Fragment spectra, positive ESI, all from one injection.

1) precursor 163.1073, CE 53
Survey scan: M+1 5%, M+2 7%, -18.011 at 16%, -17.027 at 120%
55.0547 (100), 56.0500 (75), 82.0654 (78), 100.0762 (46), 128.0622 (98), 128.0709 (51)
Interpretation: [M+H]+ of C6H14N2O3; best candidate, uncertain: 5-hydroxylysine, NCC(O)CCC(N)C(=O)O. It comes off at 17.8 min.
Structure candidates for C6H14N2O3 [M+H]+, most likely first: 5-hydroxylysine, NCC(O)CCC(N)C(=O)O, p=59%; 4-hydroxylysine, NCCC(O)CC(N)C(=O)O, p=3%; other, p=38%
Annotated peaks: m/z 55.0547 C4H7+ (C2H8N2O3 lost); m/z 56.0500 C3H6N+ (C3H9NO3 lost); m/z 82.0654 C5H8N+ (CH7NO3 lost); m/z 100.0762 C5H10NO+ (CH5NO2 lost); m/z 128.0709 C6H10NO2+ (H2O + NH3 lost)

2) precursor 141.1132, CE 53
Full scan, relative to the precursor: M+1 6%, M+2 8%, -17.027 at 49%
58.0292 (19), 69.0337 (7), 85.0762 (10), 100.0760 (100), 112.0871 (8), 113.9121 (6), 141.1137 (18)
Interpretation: Ion formula C6H13N4+; adduct and structure open. Some main peaks are unassigned, so the spectrum may be mixed. It comes off at 16.8 min.

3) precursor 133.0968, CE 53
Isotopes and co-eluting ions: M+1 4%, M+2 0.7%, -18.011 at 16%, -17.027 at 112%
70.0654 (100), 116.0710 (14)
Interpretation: Likely Ornithine, NCCCC(N)C(=O)O (C5H12N2O2, [M+H]+). Class: Carboxylic acids and derivatives. It comes off at 17.5 min.
Structure candidates for C5H12N2O2 [M+H]+, most likely first: Ornithine, NCCCC(N)C(=O)O, p=83%; other, p=17%
Annotated peaks: m/z 70.0654 C4H8N+ (CH5NO2 lost); m/z 116.0710 C5H10NO2+ (NH3 lost)

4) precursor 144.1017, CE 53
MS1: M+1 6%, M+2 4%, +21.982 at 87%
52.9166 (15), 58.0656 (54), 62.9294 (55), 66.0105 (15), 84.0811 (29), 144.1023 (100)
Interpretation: Ion formula C7H14NO2+; adduct and structure open. It comes off at 15.9 min.
Annotated peaks: m/z 58.0656 C3H8N+ (C4H6O2 lost); m/z 66.0105 C4H2O+•; m/z 84.0811 C5H10N+ (C2H4O2 lost); m/z 144.1023 C7H14NO2+ (precursor)

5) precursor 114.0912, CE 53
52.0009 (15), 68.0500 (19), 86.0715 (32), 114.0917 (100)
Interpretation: Best ion formula, uncertain: C6H12NO+. The spectrum may be mixed. It comes off at 15.8 min.

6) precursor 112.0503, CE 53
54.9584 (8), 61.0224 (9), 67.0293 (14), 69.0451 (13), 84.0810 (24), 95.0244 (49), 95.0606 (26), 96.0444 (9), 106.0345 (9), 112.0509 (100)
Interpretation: Tentatively Cytosine, N=c1ccnc(O)[nH]1 or a related isomer (C4H5N3O, [M+H]+). The spectrum may be mixed. It comes off at 17.6 min.

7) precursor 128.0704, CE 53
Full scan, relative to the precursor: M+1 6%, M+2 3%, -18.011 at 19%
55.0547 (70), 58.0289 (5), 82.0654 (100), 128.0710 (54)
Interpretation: C6H10NO2+; most likely C6H9NO2 as [M+H]+. No structure assigned. It comes off at 17.7 min.
Structure candidates for C6H9NO2 [M+H]+, most likely first: 2,3,4,5-tetrahydropyridine-2-carboxylic acid, O=C(O)C1CCCC=N1, p=12%; 4-Methylene-proline, C=C1CNC(C(=O)O)C1, p=8%; 3-azabicyclo[3.1.0]hexane-2-carboxylic acid, O=C(O)C1NCC2CC21, p=5%; Baikiain, O=C(O)C1CC=CCN1, p=3%; other, p=72%
Annotated peaks: m/z 55.0547 C4H7+ (C2H3NO2 lost); m/z 58.0289 C2H4NO+ (C4H6O lost); m/z 82.0654 C5H8N+ (CH2O2 lost); m/z 128.0710 C6H10NO2+ (precursor)

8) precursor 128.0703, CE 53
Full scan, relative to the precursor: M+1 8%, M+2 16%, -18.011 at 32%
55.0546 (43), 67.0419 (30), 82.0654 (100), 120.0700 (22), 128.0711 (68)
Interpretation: C6H10NO2+; most likely C6H9NO2 as [M+H]+. No structure assigned. It comes off at 15.7 min.
Structure candidates for C6H9NO2 [M+H]+, most likely first: 4-methyl-2-pyrroline-5-carboxylic acid, CC1C=CNC1C(=O)O, p=12%; 2,3,4,5-tetrahydropyridine-2-carboxylic acid, O=C(O)C1CCCC=N1, p=8%; 4-Methylene-proline, C=C1CNC(C(=O)O)C1, p=5%; other, p=75%
Annotated peaks: m/z 55.0546 C4H7+ (C2H3NO2 lost); m/z 82.0654 C5H8N+ (CH2O2 lost); m/z 128.0711 C6H10NO2+ (precursor)

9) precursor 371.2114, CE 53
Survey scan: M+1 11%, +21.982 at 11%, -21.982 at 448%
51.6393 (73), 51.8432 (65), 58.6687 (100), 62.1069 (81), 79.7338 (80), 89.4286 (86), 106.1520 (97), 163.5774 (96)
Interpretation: Ion formula C12H28N8NaO4+; adduct and structure open. This ion alone may not settle the call. Some main peaks are unassigned, so the spectrum may be mixed. It comes off at 16.6 min.

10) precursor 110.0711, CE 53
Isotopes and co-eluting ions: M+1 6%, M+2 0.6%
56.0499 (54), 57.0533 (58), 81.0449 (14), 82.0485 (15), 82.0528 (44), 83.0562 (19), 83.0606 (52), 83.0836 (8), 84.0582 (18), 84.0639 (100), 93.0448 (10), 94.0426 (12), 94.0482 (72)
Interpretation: Ion formula C5H8N3+; adduct and structure open. May be an in-source fragment. Some main peaks are unassigned, so the spectrum may be mixed. It comes off at 16.1 min.

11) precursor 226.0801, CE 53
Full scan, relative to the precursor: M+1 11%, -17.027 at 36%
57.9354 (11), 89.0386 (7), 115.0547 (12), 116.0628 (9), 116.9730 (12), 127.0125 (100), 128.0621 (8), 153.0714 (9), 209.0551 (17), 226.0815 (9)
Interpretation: Ion formula C12H15ClNO+; adduct and structure open. The selected precursor is its M+2 isotope peak. It comes off at 16.6 min.

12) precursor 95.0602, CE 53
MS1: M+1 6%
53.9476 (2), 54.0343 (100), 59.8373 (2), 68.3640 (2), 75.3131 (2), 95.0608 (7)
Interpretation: Ion formula C5H7N2+; adduct and structure open. It comes off at 15.5 min.
Annotated peaks: m/z 54.0343 C3H4N+ (C2H3N lost); m/z 95.0608 C5H7N2+ (precursor)

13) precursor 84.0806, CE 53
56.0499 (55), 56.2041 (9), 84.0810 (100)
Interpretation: Ion formula C5H10N+; adduct and structure open. A better scan would help confirm this. The spectrum may be mixed. It comes off at 16.5 min.
Structure candidates for C5H11NO [M+H-H2O]+, most likely first: Prolinol, OCC1CCCN1, p=16%; other, p=84%
Annotated peaks: m/z 56.0499 C3H6N+ (C2H4 lost); m/z 84.0810 C5H10N+ (precursor)

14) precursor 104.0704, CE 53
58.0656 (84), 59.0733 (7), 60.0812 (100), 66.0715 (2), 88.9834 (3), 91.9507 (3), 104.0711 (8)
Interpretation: C4H10NO2+; most likely C4H9NO2 as [M+H]+. No structure assigned. The spectrum may be mixed. It comes off at 16.2 min.
Annotated peaks: m/z 58.0656 C3H8N+ (CH2O2 lost); m/z 60.0812 C3H10N+ (CO2 lost); m/z 104.0711 C4H10NO2+ (precursor)

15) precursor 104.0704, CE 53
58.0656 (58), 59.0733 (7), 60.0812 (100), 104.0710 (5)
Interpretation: C4H10NO2+; most likely C4H9NO2 as [M+H]+. No structure assigned. The spectrum may be mixed. It comes off at 17.6 min.
Annotated peaks: m/z 58.0656 C3H8N+ (CH2O2 lost); m/z 60.0812 C3H10N+ (CO2 lost); m/z 104.0710 C4H10NO2+ (precursor)

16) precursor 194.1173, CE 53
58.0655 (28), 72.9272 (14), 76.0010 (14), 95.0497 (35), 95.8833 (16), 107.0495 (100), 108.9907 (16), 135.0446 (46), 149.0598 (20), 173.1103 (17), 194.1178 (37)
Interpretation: Neutral losses: C2H7N to 149.0598, C3H9N to 135.0446. It comes off at 17.7 min.

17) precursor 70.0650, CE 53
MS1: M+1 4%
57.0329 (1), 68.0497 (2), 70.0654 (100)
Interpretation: Ion formula C4H8N+; adduct and structure open. It comes off at 16.5 min.

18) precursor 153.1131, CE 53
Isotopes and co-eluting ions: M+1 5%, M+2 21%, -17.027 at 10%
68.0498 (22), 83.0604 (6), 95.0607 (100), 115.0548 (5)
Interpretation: C7H13N4+; most likely C7H12N4 as [M+H]+. No structure assigned. It comes off at 17.4 min.
Structure candidates for C7H12N4 [M+H]+, most likely first: N'-[2-(1H-imidazol-5-yl)ethyl]ethanimidamide, CC(N)=NCCc1cnc[nH]1, p=35%; other, p=65%
Annotated peaks: m/z 68.0498 C4H6N+ (C3H7N3 lost); m/z 83.0604 C4H7N2+ (C3H6N2 lost); m/z 95.0607 C5H7N2+ (C2H6N2 lost)

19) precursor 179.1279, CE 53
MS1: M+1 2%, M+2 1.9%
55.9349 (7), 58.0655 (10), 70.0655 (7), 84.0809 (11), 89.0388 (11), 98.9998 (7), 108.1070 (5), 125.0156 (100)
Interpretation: Not annotated. It comes off at 16.8 min.

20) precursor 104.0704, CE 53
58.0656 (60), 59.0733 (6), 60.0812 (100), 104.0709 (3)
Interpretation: C4H10NO2+; most likely C4H9NO2 as [M+H]+. No structure assigned. The spectrum may be mixed. It comes off at 17.2 min.
Annotated peaks: m/z 58.0656 C3H8N+ (CH2O2 lost); m/z 60.0812 C3H10N+ (CO2 lost); m/z 104.0709 C4H10NO2+ (precursor)

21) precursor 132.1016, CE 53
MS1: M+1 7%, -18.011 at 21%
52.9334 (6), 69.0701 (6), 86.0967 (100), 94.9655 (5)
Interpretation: C6H14NO2+; most likely C6H13NO2 as [M+H]+. No structure assigned. It comes off at 16.7 min.
Structure candidates for C6H13NO2 [M+H]+, most likely first: Leucine, CC(C)CC(N)C(=O)O, p=34%; Norleucine, CCCCC(N)C(=O)O, p=14%; Isoleucine, CCC(C)C(N)C(=O)O, p=4%; other, p=48%
Annotated peaks: m/z 69.0701 C5H9+ (CH5NO2 lost); m/z 86.0967 C5H12N+ (CH2O2 lost)

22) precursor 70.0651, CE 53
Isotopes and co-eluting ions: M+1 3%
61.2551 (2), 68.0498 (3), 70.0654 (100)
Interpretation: Ion formula C4H8N+; adduct and structure open. May be an in-source fragment. It comes off at 15.7 min.

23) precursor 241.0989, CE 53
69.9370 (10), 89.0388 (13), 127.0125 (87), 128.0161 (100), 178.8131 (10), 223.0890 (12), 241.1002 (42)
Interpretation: Neutral losses: H2O to 223.0890. It comes off at 16.6 min.

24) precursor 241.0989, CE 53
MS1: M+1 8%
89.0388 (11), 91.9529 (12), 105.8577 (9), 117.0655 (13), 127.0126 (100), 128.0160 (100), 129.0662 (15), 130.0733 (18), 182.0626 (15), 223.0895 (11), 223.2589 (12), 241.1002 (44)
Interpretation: Neutral losses: H2O to 223.0895. It comes off at 17.4 min.

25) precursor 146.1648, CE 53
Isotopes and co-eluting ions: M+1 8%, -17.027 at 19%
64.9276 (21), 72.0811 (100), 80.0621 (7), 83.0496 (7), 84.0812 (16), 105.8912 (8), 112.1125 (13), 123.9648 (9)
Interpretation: [M+H]+ of C7H19N3; probably spermidine, NCCCCNCCCN or a near isomer. It comes off at 16.0 min.
Structure candidates for C7H19N3 [M+H]+, most likely first: spermidine, NCCCCNCCCN, p=44%; other, p=56%
Annotated peaks: m/z 72.0811 C4H10N+ (C3H10N2 lost)

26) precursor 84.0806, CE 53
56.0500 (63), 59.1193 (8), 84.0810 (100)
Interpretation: Ion formula C5H10N+; adduct and structure open. A better scan would help confirm this. The spectrum may be mixed. It comes off at 15.8 min.
Structure candidates for C5H9N [M+H]+, most likely first: Pentanenitrile, CCCCC#N, p=14%; 2-Methylbutyronitrile, CCC(C)C#N, p=4%; other, p=82%
Annotated peaks: m/z 56.0500 C3H6N+ (C2H4 lost); m/z 84.0810 C5H10N+ (precursor)

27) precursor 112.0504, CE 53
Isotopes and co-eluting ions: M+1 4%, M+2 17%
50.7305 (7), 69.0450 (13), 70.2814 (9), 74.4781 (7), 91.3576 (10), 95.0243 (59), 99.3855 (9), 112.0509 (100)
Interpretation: C4H6N3O+; most likely C4H5N3O as [M+H]+. No structure assigned. It comes off at 15.8 min.
Structure candidates for C4H5N3O [M+H]+, most likely first: Cytosine, N=c1ccnc(O)[nH]1, p=26%; 4-methanimidoyl-1,3-dihydroimidazol-2-one, N=Cc1c[nH]c(=O)[nH]1, p=3%; other, p=71%
Annotated peaks: m/z 69.0450 C3H5N2+ (HNCO lost); m/z 95.0243 C4H3N2O+ (NH3 lost); m/z 112.0509 C4H6N3O+ (precursor)

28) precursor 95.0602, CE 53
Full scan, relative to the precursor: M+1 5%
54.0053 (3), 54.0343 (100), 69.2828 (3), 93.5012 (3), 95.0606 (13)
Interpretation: Ion formula C5H7N2+; adduct and structure open. It comes off at 17.4 min.
Annotated peaks: m/z 54.0343 C3H4N+ (C2H3N lost); m/z 95.0606 C5H7N2+ (precursor)

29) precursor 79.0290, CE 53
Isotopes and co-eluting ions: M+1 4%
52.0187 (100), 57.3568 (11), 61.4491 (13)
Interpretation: C4H3N2+; most likely C4H2N2 as [M+H]+. No structure assigned. A better scan would help confirm this. It comes off at 17.7 min.
Structure candidates for C4H2N2 [M+H]+, most likely first: fumaronitrile, N#CC=CC#N, p=10%; 2,6-diazabicyclo[2.2.0]hexa-1(6),2,4-triene, c1nc2ncc1-2, p=3%; other, p=87%
Annotated peaks: m/z 52.0187 C3H2N+ (HCN lost)

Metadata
Species: Rattus norvegicus
MS platform: Thermo Q Exactive Orbitrap
Study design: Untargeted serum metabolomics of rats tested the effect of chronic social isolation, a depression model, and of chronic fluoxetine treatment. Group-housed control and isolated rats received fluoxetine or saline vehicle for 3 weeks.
Run details: time: 3 weeks treatment; health: control (group housed); material: serum; dose: 15 mg/kg/day; treatment: fluoxetine
Dataset: Potential serum metabolite markers and predictive features of depressive-like behavior and effective fluoxetine treatment in chronically socially isolated rats
Accession: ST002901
